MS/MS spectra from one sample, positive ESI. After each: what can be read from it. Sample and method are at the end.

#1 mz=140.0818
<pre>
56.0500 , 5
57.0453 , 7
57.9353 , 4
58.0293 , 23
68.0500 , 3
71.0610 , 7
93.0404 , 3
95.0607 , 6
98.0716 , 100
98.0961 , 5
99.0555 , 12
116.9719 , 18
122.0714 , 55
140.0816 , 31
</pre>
Ion C6H10N3O+, likely [M+H]+ of C6H9N3O; structure open. Retention 471 s.
Peaks: 140.0816 precursor; 122.0714 C6H8N3+; 99.0555 C4H7N2O+; 98.0716 C4H8N3+; 95.0607 C5H7N2+; 71.0610 C3H7N2+; 58.0293 C2H4NO+; 57.0453 C2H5N2+; 56.0500 C3H6N+

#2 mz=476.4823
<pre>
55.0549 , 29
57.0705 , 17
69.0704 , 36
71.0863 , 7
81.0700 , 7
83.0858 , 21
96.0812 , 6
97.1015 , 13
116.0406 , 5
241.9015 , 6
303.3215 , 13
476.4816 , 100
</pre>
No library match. Formula: undetermined. Low-mass fragments fit 97.1015 C7H13+, 96.0812 C6H10N+, 83.0858 C6H11+, 81.0700 C6H9+. Retention 472 s.

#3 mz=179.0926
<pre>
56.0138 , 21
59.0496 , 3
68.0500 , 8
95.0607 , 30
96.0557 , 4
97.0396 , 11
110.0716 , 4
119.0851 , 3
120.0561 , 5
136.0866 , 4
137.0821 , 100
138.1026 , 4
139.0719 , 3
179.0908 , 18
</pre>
Ion C8H11N4O+, likely [M+H]+ of C8H10N4O; structure open. Retention 466 s.
Peaks: 179.0908 precursor; 137.0821 C6H9N4+; 136.0866 C7H10N3+; 120.0561 C6H6N3+; 110.0716 C5H8N3+; 97.0396 C4H5N2O+; 95.0607 C5H7N2+; 68.0500 C4H6N+; 56.0138 C2H2NO+

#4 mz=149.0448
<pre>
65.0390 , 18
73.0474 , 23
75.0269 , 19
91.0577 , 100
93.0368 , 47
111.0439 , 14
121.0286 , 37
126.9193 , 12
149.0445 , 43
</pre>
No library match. Formula: undetermined. Low-mass fragments fit 111.0439 C6H7O2+. Retention 488 s.

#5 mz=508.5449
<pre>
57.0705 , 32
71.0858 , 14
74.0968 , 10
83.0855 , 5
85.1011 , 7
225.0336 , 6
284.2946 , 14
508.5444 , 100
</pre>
Ion C34H70NO+, likely [M+H]+ of C34H69NO; structure open. Class: Fatty Acyls. Retention 469 s.
Peaks: 508.5444 precursor; 284.2946 C18H38NO+; 85.1011 C6H13+; 83.0855 C6H11+; 74.0968 C4H12N+; 71.0858 C5H11+; 57.0705 C4H9+

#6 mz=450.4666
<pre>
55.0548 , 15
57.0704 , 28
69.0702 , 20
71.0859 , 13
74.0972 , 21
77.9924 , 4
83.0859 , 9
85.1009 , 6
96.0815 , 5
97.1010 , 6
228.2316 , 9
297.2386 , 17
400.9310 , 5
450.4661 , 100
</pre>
Best ion formula, uncertain: C30H60NO+. Retention 477 s.
Peaks: 450.4661 precursor; 228.2316 C14H30NO+; 97.1010 C7H13+; 96.0815 C6H10N+; 85.1009 C6H13+; 83.0859 C6H11+; 74.0972 C4H12N+; 71.0859 C5H11+; 69.0702 C5H9+; 57.0704 C4H9+; 55.0548 C4H7+

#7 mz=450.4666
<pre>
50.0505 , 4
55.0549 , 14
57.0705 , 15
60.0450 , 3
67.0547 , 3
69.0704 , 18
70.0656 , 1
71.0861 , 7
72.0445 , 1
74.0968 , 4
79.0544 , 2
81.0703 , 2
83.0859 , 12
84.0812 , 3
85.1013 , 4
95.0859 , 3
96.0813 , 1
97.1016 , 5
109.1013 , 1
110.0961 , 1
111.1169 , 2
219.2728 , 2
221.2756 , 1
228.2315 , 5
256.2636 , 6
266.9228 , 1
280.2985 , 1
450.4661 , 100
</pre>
Best ion formula, uncertain: C30H60NO+. Retention 472 s.
Peaks: 450.4661 precursor; 256.2636 C16H34NO+; 228.2315 C14H30NO+; 111.1169 C8H15+; 110.0961 C7H12N+; 109.1013 C8H13+; 97.1016 C7H13+; 96.0813 C6H10N+; 95.0859 C7H11+; 85.1013 C6H13+; 84.0812 C5H10N+; 83.0859 C6H11+; 81.0703 C6H9+; 79.0544 C6H7+; 74.0968 C4H12N+; 72.0445 C3H6NO+; 71.0861 C5H11+; 70.0656 C4H8N+; 69.0704 C5H9+; 67.0547 C5H7+; 60.0450 C2H6NO+; 57.0705 C4H9+; 55.0549 C4H7+

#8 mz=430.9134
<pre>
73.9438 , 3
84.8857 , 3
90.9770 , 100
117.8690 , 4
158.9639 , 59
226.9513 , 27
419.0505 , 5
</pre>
Probably not a sample metabolite as such: salt cluster ion, C6H6O12Na7+. Retention 474 s.

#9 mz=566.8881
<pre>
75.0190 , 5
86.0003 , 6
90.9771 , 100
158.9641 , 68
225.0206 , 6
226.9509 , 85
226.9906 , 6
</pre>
Reads as inorganic or metal-containing ion. Retention 476 s.

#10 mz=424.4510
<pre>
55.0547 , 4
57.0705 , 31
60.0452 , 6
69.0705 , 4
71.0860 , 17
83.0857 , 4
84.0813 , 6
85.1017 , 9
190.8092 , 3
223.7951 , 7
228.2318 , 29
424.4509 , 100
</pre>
Ion C28H58NO+, likely [M+H]+ of C28H57NO; structure open. Retention 477 s.
Structure candidates for C28H57NO [M+H]+, most likely first: N-tetradecyltetradecan-1-imine oxide, CCCCCCCCCCCCCC=[N+]([O-])CCCCCCCCCCCCCC (0.18); none of these (0.82)
Peaks: 424.4509 precursor; 228.2318 C14H30NO+; 85.1017 C6H13+; 84.0813 C5H10N+; 83.0857 C6H11+; 71.0860 C5H11+; 69.0705 C5H9+; 60.0452 C2H6NO+; 57.0705 C4H9+; 55.0547 C4H7+

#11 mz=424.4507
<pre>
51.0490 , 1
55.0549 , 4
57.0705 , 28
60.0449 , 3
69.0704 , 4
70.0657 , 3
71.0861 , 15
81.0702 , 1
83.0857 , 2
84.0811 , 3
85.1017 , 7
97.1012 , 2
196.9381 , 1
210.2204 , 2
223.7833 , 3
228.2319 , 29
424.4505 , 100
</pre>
Ion C28H58NO+, likely [M+H]+ of C28H57NO; structure open. Retention 472 s.
Structure candidates for C28H57NO [M+H]+, most likely first: N-tetradecyltetradecan-1-imine oxide, CCCCCCCCCCCCCC=[N+]([O-])CCCCCCCCCCCCCC (0.18); none of these (0.82)
Peaks: 424.4505 precursor; 228.2319 C14H30NO+; 97.1012 C7H13+; 85.1017 C6H13+; 84.0811 C5H10N+; 83.0857 C6H11+; 81.0702 C6H9+; 71.0861 C5H11+; 70.0657 C4H8N+; 69.0704 C5H9+; 60.0449 C2H6NO+; 57.0705 C4H9+; 55.0549 C4H7+

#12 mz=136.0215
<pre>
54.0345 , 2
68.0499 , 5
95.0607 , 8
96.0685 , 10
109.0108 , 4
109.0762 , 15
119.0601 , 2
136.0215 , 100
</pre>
Best ion formula, uncertain: C7H6NS+. Retention 469 s.

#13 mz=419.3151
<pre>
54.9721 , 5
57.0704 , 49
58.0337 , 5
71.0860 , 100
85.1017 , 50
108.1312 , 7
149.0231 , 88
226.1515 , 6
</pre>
Ion C26H43O4+, likely [M+H]+ of C26H42O4; structure open. Class: Benzene and substituted derivatives. Retention 487 s.
Structure candidates for C26H42O4 [M+H]+, most likely first: Diisononyl phthalate, CC(C)CCCCCCOC(=O)c1ccccc1C(=O)OCCCCCCC(C)C (0.30); Bis(3,5,5-trimethylhexyl) phthalate, CC(CCOC(=O)c1ccccc1C(=O)OCCC(C)CC(C)(C)C)CC(C)(C)C (0.05); bis(2,4-dimethylheptyl) benzene-1,2-dicarboxylate, CCCC(C)CC(C)COC(=O)c1ccccc1C(=O)OCC(C)CC(C)CCC (0.03); none of these (0.62)
Peaks: 149.0231 C8H5O3+; 85.1017 C6H13+; 71.0860 C5H11+; 57.0704 C4H9+

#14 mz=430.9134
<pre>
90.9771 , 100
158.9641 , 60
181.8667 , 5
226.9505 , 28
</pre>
Probably not a sample metabolite as such: salt cluster ion, C6H6O12Na7+. Retention 469 s.

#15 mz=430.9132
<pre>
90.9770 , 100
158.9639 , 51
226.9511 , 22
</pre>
Probably not a sample metabolite as such: salt cluster ion, C6H6O12Na7+. Retention 480 s.

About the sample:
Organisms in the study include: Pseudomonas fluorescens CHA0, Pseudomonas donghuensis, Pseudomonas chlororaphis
Mass spectrometer: Q Exactive HF
Preparation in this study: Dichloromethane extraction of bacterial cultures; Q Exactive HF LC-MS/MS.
Extract: dichloromethane
Project: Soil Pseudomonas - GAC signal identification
